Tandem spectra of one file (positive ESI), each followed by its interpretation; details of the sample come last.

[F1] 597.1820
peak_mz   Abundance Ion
153.0163  11
195.0278  5
219.0281  15        C11H7O5+
261.0406  14        C13H9O6+
273.0443  12        C7H13O11+
273.0763  100       C15H13O5+
274.0787  17
285.0364  6
291.0526  5
297.0417  6
297.0733  5
303.0512  11        C15H11O7+
309.0658  3
315.0497  3
321.0633  9
327.0515  13        C17H11O7+
327.0810  6
339.0708  10        C15H15O9+
345.0630  6
363.0762  7         C10H19O14+
381.0987  6
387.0738  4
393.0937  5
405.0869  4         C12H21O15+
423.1021  4
429.1176  6         C22H21O9+
441.1048  6         C19H21O12+
Call: C27H33O15+; most likely C27H32O15 as [M+H]+. No structure assigned. Observed at 3.1 min.

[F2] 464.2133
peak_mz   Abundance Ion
69.0344   5         C4H5O+
81.0336   5         C5H5O+
85.0288   67        C4H5O2+
86.0329   6
87.0440   6         C4H7O2+
91.0403   6
97.0284   31        C5H5O2+
99.0434   3
105.0701  22        C8H9+
106.0728  4
109.0295  19
115.0386  7         C5H7O3+
127.0398  53        C6H7O3+
128.0433  4
145.0499  100       C6H9O4+
146.0521  10
147.0439  9         C9H7O2+
147.0815  3
163.0596  18        C6H11O5+
171.0525  7
202.1085  3
219.0172  5
231.0970  3
243.0703  24        C7H15O9+
261.0273  8
279.0384  20
321.0519  3
341.0914  3
Call: [M+NH4]+ of C20H30O11; a weak lead is OCC1OC(OCC2OC(OCCc3ccccc3)C(O)C(O)C2O)C(O)C(O)C1O or something close to it. Class: Organooxygen compounds. Observed at 3.1 min.
Structure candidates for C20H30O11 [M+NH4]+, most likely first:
  26% OCC1OC(OCC2OC(OCCc3ccccc3)C(O)C(O)C2O)C(O)C(O)C1O
  5% Phenethyl sophoroside, OCC1OC(OC2C(OCCc3ccccc3)OC(CO)C(O)C2O)C(O)C(O)C1O
  3% CC(OC1OC(COC2OC(CO)C(O)C(O)C2O)C(O)C(O)C1O)c1ccccc1
  66% other

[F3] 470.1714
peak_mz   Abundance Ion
129.1261  10
145.0285  25        C9H5O2+
145.0623  9
177.0553  88        C10H9O3+
307.1135  14
310.1487  9
312.1226  10        C18H18NO4+
470.1739  100       C27H24N3O5+ precursor
Call: C27H24N3O5+; most likely C27H23N3O5 as [M+H]+. No structure assigned. Class: Azoles. Observed at 3.1 min.
Structure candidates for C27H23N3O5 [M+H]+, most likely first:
  12% COc1cc(C=CC(=O)OCC(=O)Nc2cc(-c3ccccc3)nn2-c2ccccc2)ccc1O
  3% COc1cc(C=CC(=O)c2nnn(-c3ccccc3)c2C=Cc2ccc(O)c(OC)c2)ccc1O
  85% other

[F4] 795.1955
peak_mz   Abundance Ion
129.0528  3         C4H10NaO3+
159.1138  4
207.1385  3         C13H19O2+
209.1220  4
219.0208  5
219.1338  7
227.1272  10        C12H19O4+
303.0500  32        C15H11O7+
304.0519  5
331.1008  20        C12H20NaO9+
334.0619  11
409.1831  21        C19H30NaO8+
411.1622  38        C18H28NaO9+
412.1640  5
427.1261  5
465.1013  6
476.0763  10        C16H21NaO15+•
476.5783  6
477.0851  3         C16H22NaO15+
487.0934  4         C16H23O17+
503.0570  3
557.6101  3
633.1443  45
634.1437  17
635.1443  3
649.1035  6         C26H26NaO18+
793.1595  8
795.1937  100       C33H40NaO21+ precursor
Call: Likely quercetin 3-rutinoside-7-galactoside, CC1OC(OCC2OC(Oc3c(-c4ccc(O)c(O)c4)oc4cc(OC5OC(CO)C(O)C(O)C5O)cc(O)c4c3=O)C(O)C(O)C2O)C(O)C(O)C1O or a close isomer (C33H40O21, [M+Na]+). Class: Flavonoids. Observed at 3.1 min.
Structure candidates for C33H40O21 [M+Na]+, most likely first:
  8% CC1OC(OCC2OC(Oc3cc4c(=O)cc(OC5OC(CO)C(O)C(O)C5O)cc-4oc3-c3cc(O)c(O)c(O)c3)C(O)C(O)C2O)C(O)C(O)C1O
  5% quercetin 3-rutinoside-7-galactoside, CC1OC(OCC2OC(Oc3c(-c4ccc(O)c(O)c4)oc4cc(OC5OC(CO)C(O)C(O)C5O)cc(O)c4c3=O)C(O)C(O)C2O)C(O)C(O)C1O
  87% other

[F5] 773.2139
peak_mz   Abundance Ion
85.0297   2
207.1376  5         C13H19O2+
303.0500  100       C15H11O7+
304.0536  18
305.0553  2
465.1034  28        C21H21O12+
466.1063  7
Call: [M+H]+ of C33H40O21; a weak lead is CC1OC(OCC2OC(Oc3cc(O)c4c(=O)c(OC5OC(CO)C(O)C(O)C5O)c(-c5ccc(O)c(O)c5)oc4c3)C(O)C(O)C2O)C(O)C(O)C1O or something close to it. Class: Flavonoids. Observed at 3.1 min.

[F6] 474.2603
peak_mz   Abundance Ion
123.0436  13        C7H7O2+ (*Cc1ccc(O)c(O)c1)
135.0677  3
136.0749  2
165.0541  12        C9H9O3+ (*C(=O)CCc1ccc(O)c(O)c1)
222.1124  100       C12H16NO3+ (*CCCNC(=O)CCc1ccc(O)c(O)c1)
223.1153  15
236.1285  9         C13H18NO3+ (*CCCCNC(=O)CCc1ccc(O)c(O)c1)
293.1866  5         C16H25N2O3+
310.2129  3
457.2340  3
474.2597  45        C25H36N3O6+ precursor
Call: [M+H]+ of C25H35N3O6, probably Di-dihydrocaffeoyl spermidine, O=C(CCc1ccc(O)c(O)c1)NCCCCNCCCNC(=O)CCc1ccc(O)c(O)c1. Class: Phenols. Observed at 3.2 min.
Structure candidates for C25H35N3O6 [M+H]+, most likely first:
  80% Di-dihydrocaffeoyl spermidine, O=C(CCc1ccc(O)c(O)c1)NCCCCNCCCNC(=O)CCc1ccc(O)c(O)c1
  6% NCCCCN(CCCNC(=O)CCc1ccc(O)c(O)c1)C(=O)CCc1ccc(O)c(O)c1
  3% NCCCNCCCCN(C(=O)CCc1ccc(O)c(O)c1)C(=O)CCc1ccc(O)c(O)c1
  3% NCCCN(CCCCNC(=O)CCc1ccc(O)c(O)c1)C(=O)CCc1ccc(O)c(O)c1
  8% other

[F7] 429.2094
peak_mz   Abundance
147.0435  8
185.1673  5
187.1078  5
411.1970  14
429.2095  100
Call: The ion is C19H34NaO9+. A better scan would help confirm this. Observed at 3.2 min.

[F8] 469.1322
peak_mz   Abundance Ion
70.0658   1
73.0300   1
116.9855  1
130.0498  1
136.0811  1
147.0427  1
147.0759  2
153.0521  1
175.0365  3         C8H8NaO3+
177.0079  1
177.0537  1
183.1486  2
185.0423  1
187.1091  1
201.0082  1
211.1451  2
219.0141  1
229.0670  2
260.1621  1
317.0846  27        C11H18NaO9+
318.0896  3
319.0880  1
337.0889  5         C14H18NaO8+
338.0978  1
357.2131  1
437.1027  2
438.1115  1
469.1327  100       C19H26NaO12+ precursor
Call: Likely Gaultherin, COC(=O)c1ccccc1OC1OC(COC2OCC(O)C(O)C2O)C(O)C(O)C1O or a close isomer (C19H26O12, [M+Na]+). Observed at 3.3 min.

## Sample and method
Source given for the study: food metagenome
MS platform: maXis
Preparation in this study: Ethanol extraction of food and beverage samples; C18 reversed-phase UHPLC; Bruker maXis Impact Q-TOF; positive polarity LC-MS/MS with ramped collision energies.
Extract: ethanol
Material: food and beverage
Method: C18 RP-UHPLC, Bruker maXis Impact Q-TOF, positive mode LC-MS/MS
Data set: Global Foodomics dataset 3500
